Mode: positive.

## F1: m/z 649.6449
(95.0849,100) (C7H11+),(97.1006,62) (C7H13+),(99.1164,30) (C7H15+),(109.1007,77) (C8H13+),(111.1164,30) (C8H15+),(113.1318,20) (C8H17+),(121.1007,7) (C9H13+),(123.1164,54) (C9H15+),(125.1322,8) (C9H17+),(127.1477,18) (C9H19+),(137.1320,25) (C10H17+),(141.1636,12) (C10H21+),(151.1472,10) (C11H19+),(155.1792,8) (C11H23+),(221.2249,10) (C16H29+),(239.2363,71) (C16H31O+),(257.2466,32) (C16H33O2+),(295.2983,42) (C20H39O+),(297.2779,59) (C19H37O2+),(298.2808,8),(323.3298,49) (C22H43O+),(649.6450,83) (C43H85O3+ precursor)
Identity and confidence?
Tentative composition C43H85O3+. This ion alone may not settle the call. RT = 69.4 min

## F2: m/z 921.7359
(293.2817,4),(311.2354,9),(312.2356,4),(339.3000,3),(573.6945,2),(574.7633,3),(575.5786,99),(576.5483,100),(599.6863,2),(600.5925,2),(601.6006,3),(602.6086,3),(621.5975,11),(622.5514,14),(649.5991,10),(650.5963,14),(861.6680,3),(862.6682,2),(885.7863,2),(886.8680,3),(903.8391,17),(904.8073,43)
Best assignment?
Tentative composition C54H102N2O7P+. This ion alone may not settle the call. RT = 69.4 min

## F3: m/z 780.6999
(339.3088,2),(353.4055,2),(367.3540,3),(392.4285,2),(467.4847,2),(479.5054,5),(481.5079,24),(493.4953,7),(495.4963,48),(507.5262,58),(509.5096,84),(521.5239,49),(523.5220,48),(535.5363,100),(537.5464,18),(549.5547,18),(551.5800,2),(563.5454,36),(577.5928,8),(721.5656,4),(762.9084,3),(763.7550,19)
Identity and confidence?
Tentative composition C48H94NO6+. A better scan would help confirm this. RT = 69.2 min

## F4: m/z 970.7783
(269.1781,2),(287.1544,1),(293.2029,3),(295.1977,1),(309.2178,1),(311.3286,4),(313.2524,5) (C22H33O+),(339.2802,9),(369.3000,1),(623.6071,15),(625.5912,100) (C43H77O2+),(627.5918,5) (C39H79O5+),(649.6129,25) (C42H81O4+),(651.6856,1),(671.5618,7),(697.5898,13) (C49H77O2+),(885.7820,6),(935.8594,3),(953.2119,4),(953.8406,37)
Best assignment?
Tentative composition C63H104NO6+. RT = 69.5 min

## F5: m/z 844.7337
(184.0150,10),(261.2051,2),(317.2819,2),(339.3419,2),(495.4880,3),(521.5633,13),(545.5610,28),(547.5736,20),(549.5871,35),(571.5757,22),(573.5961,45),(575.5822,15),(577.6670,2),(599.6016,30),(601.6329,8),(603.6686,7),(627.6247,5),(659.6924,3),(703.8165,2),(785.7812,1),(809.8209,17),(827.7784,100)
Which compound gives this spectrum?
Tentative composition C53H98NO6+. RT = 69.3 min

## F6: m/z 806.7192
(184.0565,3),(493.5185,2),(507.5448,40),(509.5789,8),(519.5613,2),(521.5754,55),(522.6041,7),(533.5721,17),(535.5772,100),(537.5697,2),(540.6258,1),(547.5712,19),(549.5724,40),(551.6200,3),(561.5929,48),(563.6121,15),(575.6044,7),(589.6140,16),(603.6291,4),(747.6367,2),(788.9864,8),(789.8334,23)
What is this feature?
Ion formula C50H96NO6+; adduct and structure open. A better scan would help confirm this. RT = 69.3 min

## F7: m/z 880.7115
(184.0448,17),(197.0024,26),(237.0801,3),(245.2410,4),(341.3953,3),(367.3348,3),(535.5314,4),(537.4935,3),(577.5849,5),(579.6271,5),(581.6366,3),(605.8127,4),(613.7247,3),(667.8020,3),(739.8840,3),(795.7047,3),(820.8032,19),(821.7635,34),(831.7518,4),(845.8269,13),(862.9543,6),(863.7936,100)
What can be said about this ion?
Tentative composition C52H99NO7P+. A better scan would help confirm this. Much of the strong signal is not assigned to this ion. RT = 69.4 min

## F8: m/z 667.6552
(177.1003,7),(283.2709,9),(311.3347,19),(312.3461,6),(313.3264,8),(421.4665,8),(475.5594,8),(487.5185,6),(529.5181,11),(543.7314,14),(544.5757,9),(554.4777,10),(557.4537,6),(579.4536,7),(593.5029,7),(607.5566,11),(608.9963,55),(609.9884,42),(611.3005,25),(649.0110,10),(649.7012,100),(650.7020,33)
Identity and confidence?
Tentative composition C43H87O4+. A better scan would help confirm this. RT = 69.5 min

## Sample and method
Species: Homo sapiens
Instrument: LTQ Orbitrap Velos
Preparation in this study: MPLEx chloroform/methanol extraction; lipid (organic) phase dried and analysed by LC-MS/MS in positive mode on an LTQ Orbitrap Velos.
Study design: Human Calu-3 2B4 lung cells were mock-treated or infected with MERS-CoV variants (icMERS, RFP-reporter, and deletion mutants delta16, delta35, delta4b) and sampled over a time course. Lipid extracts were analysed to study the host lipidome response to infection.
Sample metadata: material: Calu-3 2B4 cells; method: lipidomics, positive mode; treatment: MERS-CoV delta16 mutant infection; time: 3 hours
Dataset: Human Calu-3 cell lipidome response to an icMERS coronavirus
